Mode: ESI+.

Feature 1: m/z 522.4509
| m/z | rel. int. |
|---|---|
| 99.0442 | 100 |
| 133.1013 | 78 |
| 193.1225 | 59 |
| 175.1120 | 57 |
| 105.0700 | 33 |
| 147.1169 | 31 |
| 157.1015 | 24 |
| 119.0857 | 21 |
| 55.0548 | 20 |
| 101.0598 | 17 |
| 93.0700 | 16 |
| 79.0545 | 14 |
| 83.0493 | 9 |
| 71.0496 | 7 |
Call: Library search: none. Formula candidates: C32H60NO4+ 0.81. Low-mass fragments fit 157.1015 C12H13+, 147.1169 C11H15+, 105.0700 C8H9+. Elutes at 6.9 min.

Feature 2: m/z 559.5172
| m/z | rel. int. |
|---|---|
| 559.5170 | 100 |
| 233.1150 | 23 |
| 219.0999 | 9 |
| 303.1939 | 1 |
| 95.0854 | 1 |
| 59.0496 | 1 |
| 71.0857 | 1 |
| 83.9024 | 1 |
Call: Composition C34H68N2NaO2+; not identified further. This ion alone may not settle the call. Elutes at 6.9 min.

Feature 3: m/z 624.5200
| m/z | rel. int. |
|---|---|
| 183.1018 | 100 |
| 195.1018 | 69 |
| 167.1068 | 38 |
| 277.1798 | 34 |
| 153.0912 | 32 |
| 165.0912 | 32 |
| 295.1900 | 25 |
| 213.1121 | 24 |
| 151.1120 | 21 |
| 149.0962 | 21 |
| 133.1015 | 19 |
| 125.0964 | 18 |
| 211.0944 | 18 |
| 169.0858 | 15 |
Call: Tentative composition C37H70NO6+. Estimated probability 0.52. Elutes at 6.9 min.

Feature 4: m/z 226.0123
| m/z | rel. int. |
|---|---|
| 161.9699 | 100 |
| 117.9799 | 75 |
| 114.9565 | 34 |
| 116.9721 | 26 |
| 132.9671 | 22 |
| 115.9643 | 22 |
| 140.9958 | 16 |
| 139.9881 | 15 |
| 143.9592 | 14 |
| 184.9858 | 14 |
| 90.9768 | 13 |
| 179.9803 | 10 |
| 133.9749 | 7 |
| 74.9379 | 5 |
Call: Reads as inorganic or metal-containing ion. Estimated probability 0.80. Elutes at 6.9 min.

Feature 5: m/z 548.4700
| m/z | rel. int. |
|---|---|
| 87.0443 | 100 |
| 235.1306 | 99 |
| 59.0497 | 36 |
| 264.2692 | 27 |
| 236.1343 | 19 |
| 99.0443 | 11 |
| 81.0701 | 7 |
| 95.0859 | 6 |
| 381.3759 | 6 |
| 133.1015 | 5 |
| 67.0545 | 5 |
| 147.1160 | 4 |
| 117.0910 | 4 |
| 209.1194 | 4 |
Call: Peaks explained: 264.2692 C18H34N+, 87.0443 C4H7O2+, 59.0497 C3H7O+. Tentative composition C34H62NO4+. Estimated probability 0.51. Elutes at 7.0 min.

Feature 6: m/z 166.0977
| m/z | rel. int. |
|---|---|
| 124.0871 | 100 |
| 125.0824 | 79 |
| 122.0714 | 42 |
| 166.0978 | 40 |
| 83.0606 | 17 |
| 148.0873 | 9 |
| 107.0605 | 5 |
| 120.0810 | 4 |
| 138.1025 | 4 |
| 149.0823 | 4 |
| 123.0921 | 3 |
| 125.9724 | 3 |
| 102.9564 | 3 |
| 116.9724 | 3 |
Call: Main product ions: 148.0873 C8H10N3+, 124.0871 C6H10N3+, 122.0714 C6H8N3+, 107.0605 C6H7N2+, 83.0606 C4H7N2+. C8H12N3O+; most likely C8H11N3O as [M+H]+. No structure assigned. Estimated probability 0.87. Elutes at 7.0 min.
Possible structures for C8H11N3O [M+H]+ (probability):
N-[(2-methylpyrimidin-4-yl)methyl]acetamide, CC(=O)NCc1ccnc(C)n1: 0.05
CC(=O)Cc1cnc(C)nc1N (in silico): 0.05
Cc1ncc(CCC=O)c(N)n1 (in silico): 0.03
not listed: 0.87

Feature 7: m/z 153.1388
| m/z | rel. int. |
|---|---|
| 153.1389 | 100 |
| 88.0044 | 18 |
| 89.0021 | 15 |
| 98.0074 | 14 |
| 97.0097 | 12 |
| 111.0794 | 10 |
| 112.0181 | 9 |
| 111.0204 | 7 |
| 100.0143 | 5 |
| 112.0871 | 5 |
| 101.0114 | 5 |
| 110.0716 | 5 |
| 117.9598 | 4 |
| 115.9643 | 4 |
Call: Composition C9H17N2+; not identified further. This ion alone may not settle the call. Elutes at 7.0 min.

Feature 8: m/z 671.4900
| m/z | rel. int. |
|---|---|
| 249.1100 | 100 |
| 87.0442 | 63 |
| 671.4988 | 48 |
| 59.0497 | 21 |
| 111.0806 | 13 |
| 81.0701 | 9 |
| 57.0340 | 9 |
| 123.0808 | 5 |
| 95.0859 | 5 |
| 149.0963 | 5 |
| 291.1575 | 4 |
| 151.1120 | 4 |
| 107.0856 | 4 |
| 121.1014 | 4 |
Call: C39H68NaO7+; most likely C39H68O7 as [M+Na]+. No structure assigned. This ion alone may not settle the call. Estimated probability 0.72. Elutes at 7.0 min.

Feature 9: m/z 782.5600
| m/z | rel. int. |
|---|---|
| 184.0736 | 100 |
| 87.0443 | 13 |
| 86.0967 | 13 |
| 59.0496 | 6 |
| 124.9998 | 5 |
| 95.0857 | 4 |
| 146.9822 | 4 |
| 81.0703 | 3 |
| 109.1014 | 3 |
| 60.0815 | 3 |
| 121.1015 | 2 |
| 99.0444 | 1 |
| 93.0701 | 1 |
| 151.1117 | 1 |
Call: Tentative composition C42H80NNaO8P+. The selected precursor is its M+2 isotope peak. Estimated probability 0.54. Elutes at 7.0 min.

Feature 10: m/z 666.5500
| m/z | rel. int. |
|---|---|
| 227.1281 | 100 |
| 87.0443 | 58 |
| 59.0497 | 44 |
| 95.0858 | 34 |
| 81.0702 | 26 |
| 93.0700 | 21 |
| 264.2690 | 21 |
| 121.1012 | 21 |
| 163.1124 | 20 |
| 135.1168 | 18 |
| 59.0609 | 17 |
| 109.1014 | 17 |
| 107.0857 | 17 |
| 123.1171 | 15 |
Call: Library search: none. Formula candidates: C36H76NO9+ 0.48. Low-mass fragments fit 95.0858 C7H11+, 87.0443 C4H7O2+, 59.0497 C3H7O+. Elutes at 7.0 min.

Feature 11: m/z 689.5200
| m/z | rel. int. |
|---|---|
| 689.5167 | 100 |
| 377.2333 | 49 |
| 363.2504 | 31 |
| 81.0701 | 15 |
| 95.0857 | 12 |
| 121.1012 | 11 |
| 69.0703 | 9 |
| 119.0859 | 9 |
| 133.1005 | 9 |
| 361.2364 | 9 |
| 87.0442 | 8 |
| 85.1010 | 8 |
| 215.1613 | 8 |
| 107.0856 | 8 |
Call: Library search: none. No formula scored well. Low-mass fragments fit 95.0857 C7H11+, 81.0701 C6H9+, 69.0703 C5H9+. Elutes at 7.0 min.

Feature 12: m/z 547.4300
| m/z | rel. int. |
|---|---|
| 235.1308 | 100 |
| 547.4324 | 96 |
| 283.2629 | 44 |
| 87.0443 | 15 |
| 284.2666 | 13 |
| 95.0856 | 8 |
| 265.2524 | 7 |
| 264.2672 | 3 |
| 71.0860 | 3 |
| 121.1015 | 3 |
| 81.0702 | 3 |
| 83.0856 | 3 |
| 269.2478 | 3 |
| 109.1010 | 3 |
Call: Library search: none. No formula scored well. Low-mass fragments fit 95.0856 C7H11+, 87.0443 C4H7O2+. Elutes at 7.0 min.

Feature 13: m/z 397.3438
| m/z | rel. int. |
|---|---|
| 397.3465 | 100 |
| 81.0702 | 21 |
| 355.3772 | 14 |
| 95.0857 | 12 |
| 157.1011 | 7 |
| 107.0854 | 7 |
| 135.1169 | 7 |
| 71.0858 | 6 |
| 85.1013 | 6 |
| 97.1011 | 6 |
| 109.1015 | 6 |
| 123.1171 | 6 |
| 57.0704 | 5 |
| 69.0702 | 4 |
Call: Main product ions: 95.0857 C7H11+, 81.0702 C6H9+. C28H45O+; most likely C28H44O as [M+H]+. No structure assigned. Likely class: Steroids and steroid derivatives. Estimated probability 0.75. Elutes at 7.0 min.
Possible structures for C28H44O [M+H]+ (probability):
campesta-3,5-dien-7-one, CC(C)C(C)CCC(C)C1CCC2C3C(=O)C=C4C=CCCC4(C)C3CCC12C: 0.10
not listed: 0.90

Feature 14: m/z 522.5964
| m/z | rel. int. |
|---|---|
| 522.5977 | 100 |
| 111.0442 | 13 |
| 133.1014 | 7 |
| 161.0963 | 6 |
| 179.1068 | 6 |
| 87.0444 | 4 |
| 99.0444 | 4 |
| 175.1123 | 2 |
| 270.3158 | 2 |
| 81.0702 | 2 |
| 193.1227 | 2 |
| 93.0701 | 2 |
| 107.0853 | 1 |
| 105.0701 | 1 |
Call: Tentative composition C36H76N+. This scan alone may not settle the call. Elutes at 7.0 min.

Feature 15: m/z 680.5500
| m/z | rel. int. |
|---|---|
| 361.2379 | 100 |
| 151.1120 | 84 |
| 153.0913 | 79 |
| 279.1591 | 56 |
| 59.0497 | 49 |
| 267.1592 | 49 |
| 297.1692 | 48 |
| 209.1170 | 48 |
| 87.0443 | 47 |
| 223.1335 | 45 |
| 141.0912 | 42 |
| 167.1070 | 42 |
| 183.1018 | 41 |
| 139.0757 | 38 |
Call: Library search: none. Formula candidates: C40H74NO7+ 0.20. Low-mass fragments fit 87.0443 C4H7O2+, 59.0497 C3H7O+. Elutes at 7.0 min.

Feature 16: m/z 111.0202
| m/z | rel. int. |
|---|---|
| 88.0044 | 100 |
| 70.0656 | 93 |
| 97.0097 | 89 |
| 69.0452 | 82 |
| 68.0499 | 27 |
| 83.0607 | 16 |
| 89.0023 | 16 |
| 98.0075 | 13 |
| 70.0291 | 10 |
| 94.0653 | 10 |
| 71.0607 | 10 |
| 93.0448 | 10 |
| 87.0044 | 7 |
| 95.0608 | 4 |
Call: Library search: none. No formula scored well. Elutes at 7.0 min.

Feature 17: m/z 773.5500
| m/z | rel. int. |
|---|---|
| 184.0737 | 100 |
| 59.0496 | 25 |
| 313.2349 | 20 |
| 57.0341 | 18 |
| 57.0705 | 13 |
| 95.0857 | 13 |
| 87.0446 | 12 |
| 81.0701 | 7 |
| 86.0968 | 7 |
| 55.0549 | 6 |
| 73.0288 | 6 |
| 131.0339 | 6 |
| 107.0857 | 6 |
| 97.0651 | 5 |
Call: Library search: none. No formula scored well. Low-mass fragments fit 59.0496 C3H7O+, 57.0705 C4H9+, 57.0341 C3H5O+. Elutes at 7.0 min.

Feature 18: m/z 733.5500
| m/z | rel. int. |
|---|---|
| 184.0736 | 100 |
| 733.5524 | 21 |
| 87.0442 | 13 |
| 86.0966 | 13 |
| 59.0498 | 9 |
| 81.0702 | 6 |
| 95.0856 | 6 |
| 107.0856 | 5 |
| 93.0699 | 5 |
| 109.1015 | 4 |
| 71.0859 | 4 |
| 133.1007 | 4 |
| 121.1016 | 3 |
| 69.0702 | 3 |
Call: Tentative composition C39H78N2O8P+. This ion alone may not settle the call. Estimated probability 0.64. Elutes at 7.0 min.

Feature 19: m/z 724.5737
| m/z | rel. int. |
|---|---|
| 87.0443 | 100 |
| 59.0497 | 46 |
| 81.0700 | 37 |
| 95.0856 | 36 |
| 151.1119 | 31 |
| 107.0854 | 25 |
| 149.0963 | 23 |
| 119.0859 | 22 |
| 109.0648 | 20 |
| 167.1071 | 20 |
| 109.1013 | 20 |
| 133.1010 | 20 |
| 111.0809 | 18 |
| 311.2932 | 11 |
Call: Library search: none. Formula candidates: C42H78NO8+ 0.49. Low-mass fragments fit 87.0443 C4H7O2+, 81.0700 C6H9+, 59.0497 C3H7O+. Elutes at 7.0 min.

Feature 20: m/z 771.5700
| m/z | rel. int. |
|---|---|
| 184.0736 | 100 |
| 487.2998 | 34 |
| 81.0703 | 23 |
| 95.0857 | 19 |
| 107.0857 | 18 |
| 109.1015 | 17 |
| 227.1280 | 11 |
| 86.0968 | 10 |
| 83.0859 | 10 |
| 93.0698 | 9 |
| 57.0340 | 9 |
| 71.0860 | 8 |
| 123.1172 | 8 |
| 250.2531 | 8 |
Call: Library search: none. No formula scored well. Low-mass fragments fit 107.0857 C8H11+, 95.0857 C7H11+, 81.0703 C6H9+. Elutes at 7.0 min.

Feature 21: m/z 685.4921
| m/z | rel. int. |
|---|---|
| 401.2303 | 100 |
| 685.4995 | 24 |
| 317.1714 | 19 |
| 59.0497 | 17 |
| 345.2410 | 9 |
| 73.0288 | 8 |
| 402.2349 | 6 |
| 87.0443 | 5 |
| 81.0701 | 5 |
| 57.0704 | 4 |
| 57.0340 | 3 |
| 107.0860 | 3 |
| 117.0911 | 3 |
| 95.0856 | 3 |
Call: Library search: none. Formula candidates: C37H70N2O7P+ 0.14. Low-mass fragments fit 87.0443 C4H7O2+, 73.0288 C3H5O2+, 59.0497 C3H7O+. Elutes at 7.0 min.

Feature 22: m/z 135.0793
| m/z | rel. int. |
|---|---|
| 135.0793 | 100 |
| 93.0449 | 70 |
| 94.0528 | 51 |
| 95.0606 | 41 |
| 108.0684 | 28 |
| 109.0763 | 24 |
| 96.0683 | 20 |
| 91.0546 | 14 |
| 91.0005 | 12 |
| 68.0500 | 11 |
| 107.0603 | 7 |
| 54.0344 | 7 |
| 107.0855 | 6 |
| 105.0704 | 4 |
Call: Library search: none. No formula scored well. Precursor loses HCN to 108.0684. Low-mass fragments fit 95.0606 C5H7N2+, 93.0449 C5H5N2+, 91.0546 C7H7+. Elutes at 7.0 min.

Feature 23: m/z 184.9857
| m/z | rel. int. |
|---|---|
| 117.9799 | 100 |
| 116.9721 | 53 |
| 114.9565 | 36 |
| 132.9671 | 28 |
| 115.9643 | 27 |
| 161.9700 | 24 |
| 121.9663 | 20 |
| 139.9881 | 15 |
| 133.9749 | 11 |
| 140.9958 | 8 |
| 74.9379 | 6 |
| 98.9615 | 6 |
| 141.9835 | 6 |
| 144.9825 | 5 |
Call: Reads as inorganic or metal-containing ion. Estimated probability 0.80. Elutes at 7.1 min.

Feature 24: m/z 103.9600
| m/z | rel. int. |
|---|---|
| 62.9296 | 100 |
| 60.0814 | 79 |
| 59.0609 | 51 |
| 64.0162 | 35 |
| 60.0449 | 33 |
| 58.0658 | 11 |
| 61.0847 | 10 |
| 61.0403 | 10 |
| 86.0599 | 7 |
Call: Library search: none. No formula scored well. Elutes at 7.1 min.

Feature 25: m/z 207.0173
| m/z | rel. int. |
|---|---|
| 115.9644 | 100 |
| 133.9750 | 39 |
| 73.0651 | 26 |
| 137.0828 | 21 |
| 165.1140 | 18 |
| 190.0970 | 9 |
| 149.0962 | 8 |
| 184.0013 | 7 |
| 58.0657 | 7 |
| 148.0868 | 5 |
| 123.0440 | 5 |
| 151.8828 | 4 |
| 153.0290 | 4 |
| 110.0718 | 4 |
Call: Reads as inorganic or metal-containing ion. This scan alone may not settle the call. Estimated probability 0.77. Elutes at 7.1 min.

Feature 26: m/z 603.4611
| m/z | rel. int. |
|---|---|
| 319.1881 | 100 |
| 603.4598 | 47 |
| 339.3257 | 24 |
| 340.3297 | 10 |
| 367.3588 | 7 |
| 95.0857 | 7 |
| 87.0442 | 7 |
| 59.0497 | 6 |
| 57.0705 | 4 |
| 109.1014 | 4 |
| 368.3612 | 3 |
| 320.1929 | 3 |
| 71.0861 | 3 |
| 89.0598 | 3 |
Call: Tentative composition C35H64NaO6+. This scan alone may not settle the call. Estimated probability 0.72. Elutes at 7.1 min.

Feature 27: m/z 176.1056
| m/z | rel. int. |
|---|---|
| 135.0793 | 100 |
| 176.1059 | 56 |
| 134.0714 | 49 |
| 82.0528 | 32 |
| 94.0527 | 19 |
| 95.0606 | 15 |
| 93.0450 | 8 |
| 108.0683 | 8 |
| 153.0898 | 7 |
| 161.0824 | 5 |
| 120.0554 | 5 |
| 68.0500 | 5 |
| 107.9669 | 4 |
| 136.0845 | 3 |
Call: Tentative composition C9H15NNaO+. This ion alone may not settle the call. Elutes at 7.1 min.

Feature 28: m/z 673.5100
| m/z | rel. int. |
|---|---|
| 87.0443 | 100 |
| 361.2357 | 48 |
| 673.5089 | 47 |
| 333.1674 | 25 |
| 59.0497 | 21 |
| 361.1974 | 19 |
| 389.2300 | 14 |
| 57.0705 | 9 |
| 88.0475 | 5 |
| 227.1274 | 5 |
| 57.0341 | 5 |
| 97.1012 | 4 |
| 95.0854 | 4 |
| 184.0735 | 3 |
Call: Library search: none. No formula scored well. Low-mass fragments fit 87.0443 C4H7O2+, 59.0497 C3H7O+, 57.0705 C4H9+. Elutes at 7.1 min.

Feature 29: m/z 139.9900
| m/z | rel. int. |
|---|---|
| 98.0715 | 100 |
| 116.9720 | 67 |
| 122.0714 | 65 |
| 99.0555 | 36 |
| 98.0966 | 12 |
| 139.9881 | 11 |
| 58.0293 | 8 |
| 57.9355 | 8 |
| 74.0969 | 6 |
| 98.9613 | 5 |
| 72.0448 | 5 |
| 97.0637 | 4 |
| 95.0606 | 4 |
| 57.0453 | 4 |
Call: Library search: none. No formula scored well. Elutes at 7.1 min.

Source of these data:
Species: Homo sapiens
MS platform: Q Exactive
Sample metadata: clinical group: healthy; material: nasal cavity; method: C18 positive ESI, Q Exactive; extract: ethanol-water (9:1)
Title: Amerindians UrbanizationGradient
MassIVE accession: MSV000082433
